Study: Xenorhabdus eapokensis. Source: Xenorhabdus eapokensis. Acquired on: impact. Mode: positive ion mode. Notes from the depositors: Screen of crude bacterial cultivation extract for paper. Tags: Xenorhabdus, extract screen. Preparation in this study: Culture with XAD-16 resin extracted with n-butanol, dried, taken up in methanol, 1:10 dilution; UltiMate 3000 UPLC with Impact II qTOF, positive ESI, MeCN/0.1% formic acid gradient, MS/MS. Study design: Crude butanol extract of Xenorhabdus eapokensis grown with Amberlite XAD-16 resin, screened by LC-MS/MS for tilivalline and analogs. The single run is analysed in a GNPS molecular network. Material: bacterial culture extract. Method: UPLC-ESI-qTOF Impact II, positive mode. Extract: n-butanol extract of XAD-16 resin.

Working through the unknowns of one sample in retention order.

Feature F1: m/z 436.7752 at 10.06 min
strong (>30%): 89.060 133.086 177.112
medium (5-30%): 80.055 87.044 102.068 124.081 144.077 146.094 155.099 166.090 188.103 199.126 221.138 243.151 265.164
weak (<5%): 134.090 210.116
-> Fragments with one fitting formula: 89.060 C4H9O2+, 87.044 C4H7O2+. No confident formula. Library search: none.

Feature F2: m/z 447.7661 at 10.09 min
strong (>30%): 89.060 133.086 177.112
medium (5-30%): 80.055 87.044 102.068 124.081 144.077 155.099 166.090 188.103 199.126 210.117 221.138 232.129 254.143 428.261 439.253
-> Fragments with one fitting formula: 89.060 C4H9O2+, 87.044 C4H7O2+. No confident formula. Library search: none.

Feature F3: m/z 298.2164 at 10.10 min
strong (>30%): 121.065 [C8H9O+] 178.159 [C12H20N+]
medium (5-30%): 77.039 [C6H5+] 91.054 [C7H7+] 93.070 [C7H9+] 103.054 [C8H7+] 122.068 179.161 298.216 [C20H28NO+ precursor]
-> Ion C20H28NO+, likely [M+H]+ of C20H27NO; structure open. Class: Benzene and substituted derivatives. (p = 0.87).
Chance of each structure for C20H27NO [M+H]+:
  4-[2-(6-phenylhexylamino)ethyl]phenol, Oc1ccc(CCNCCCCCCc2ccccc2)cc1, p=0.30
  none of these, p=0.70

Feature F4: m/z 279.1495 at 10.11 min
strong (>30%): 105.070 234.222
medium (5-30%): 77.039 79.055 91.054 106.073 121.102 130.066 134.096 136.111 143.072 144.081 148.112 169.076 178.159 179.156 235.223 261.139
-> Neutral losses: H2O to 261.139. Fragments with one fitting formula: 148.112 C10H14N+, 121.102 C9H13+, 91.054 C7H7+, 79.055 C6H7+, 77.039 C6H5+. No confident formula. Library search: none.

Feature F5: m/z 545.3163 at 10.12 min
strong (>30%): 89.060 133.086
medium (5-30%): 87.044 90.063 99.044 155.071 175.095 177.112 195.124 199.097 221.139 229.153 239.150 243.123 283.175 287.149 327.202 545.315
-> Fragments with one fitting formula: 89.060 C4H9O2+, 87.044 C4H7O2+. No confident formula. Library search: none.

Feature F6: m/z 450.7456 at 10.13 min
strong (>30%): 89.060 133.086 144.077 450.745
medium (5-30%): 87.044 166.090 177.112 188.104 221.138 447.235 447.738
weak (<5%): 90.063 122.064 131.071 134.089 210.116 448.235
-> Fragments with one fitting formula: 89.060 C4H9O2+, 87.044 C4H7O2+. No confident formula. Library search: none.

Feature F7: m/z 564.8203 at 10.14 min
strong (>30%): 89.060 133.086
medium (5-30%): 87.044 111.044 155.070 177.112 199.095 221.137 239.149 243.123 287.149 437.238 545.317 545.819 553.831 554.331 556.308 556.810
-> Fragments with one fitting formula: 89.060 C4H9O2+, 87.044 C4H7O2+. No confident formula. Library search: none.

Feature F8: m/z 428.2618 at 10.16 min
strong (>30%): 89.060 [C4H9O2+] 102.068 133.086 177.112
medium (5-30%): 80.055 87.044 [C4H7O2+] 111.073 124.081 146.094 155.099 199.125 221.138 [C10H21O5+]
weak (<5%): 90.063 116.071 131.071 134.089 168.107 229.155
-> Ion formula probably C22H38NO7+. This spectrum alone may not be enough to confirm it. (p = 0.51)
